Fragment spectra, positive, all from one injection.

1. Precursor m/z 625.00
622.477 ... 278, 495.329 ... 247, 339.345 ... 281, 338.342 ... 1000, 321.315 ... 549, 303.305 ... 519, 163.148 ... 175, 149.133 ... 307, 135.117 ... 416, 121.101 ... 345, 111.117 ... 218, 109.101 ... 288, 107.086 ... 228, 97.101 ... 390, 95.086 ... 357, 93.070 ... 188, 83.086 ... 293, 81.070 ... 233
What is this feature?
Likely siloxane background ion. This scan alone may not settle the call. Estimated probability 0.93. Retention time: 12.7 min.

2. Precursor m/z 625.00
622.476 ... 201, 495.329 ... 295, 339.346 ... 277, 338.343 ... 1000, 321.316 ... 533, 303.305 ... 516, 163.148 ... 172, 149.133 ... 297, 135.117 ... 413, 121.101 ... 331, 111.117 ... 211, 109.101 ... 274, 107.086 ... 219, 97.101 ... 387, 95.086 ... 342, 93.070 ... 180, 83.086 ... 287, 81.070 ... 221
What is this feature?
Likely siloxane background ion. This scan alone may not settle the call. Estimated probability 0.93. Retention time: 12.7 min.

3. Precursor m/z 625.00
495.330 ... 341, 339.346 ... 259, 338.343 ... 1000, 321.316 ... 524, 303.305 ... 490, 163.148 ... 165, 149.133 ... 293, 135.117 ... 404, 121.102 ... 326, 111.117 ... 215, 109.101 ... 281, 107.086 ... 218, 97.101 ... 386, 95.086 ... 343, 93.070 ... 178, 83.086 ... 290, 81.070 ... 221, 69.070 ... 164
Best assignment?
Likely siloxane background ion. This scan alone may not settle the call. Estimated probability 0.93. Retention time: 12.7 min.

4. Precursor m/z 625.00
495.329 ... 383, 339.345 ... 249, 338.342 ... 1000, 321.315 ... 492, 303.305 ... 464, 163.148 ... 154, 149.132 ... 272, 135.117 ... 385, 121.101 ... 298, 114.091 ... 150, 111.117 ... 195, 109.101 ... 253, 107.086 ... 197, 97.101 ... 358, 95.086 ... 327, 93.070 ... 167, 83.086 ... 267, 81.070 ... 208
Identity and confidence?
Likely siloxane background ion. This scan alone may not settle the call. Estimated probability 0.93. Retention time: 12.7 min.

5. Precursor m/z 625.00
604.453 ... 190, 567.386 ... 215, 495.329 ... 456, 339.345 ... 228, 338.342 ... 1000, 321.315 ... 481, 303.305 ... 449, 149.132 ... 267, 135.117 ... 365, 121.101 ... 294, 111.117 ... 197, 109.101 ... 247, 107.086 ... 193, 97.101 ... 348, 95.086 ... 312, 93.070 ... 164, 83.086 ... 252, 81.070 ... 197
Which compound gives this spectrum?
Likely siloxane background ion. This scan alone may not settle the call. Estimated probability 0.93. Retention time: 12.7 min.

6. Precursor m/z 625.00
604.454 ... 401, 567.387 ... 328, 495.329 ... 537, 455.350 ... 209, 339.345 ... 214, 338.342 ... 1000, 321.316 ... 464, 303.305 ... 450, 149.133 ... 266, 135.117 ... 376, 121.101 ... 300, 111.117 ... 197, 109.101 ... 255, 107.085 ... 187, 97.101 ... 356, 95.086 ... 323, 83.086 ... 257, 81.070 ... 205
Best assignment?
Likely siloxane background ion. This scan alone may not settle the call. Estimated probability 0.93. Retention time: 12.7 min.

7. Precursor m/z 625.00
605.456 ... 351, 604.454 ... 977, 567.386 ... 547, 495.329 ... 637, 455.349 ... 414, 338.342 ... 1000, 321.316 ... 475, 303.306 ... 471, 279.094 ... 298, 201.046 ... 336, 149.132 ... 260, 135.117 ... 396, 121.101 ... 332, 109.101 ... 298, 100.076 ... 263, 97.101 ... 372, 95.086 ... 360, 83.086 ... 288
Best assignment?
Likely siloxane background ion. This scan alone may not settle the call. Estimated probability 0.93. Retention time: 12.7 min.

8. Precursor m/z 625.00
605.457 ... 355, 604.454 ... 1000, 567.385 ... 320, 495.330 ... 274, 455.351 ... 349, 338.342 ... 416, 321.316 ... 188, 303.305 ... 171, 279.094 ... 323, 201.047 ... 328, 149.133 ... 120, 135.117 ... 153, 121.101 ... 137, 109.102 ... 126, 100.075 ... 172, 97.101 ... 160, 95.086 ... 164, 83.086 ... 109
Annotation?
Likely siloxane background ion. This scan alone may not settle the call. Estimated probability 0.93. Retention time: 12.7 min.

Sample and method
Source given for the study: cover crops
Material: root exudate
Setting: hydroponic
Method: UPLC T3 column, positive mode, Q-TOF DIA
Dataset: CoverCrop RootExudates LCMS/MS DIA
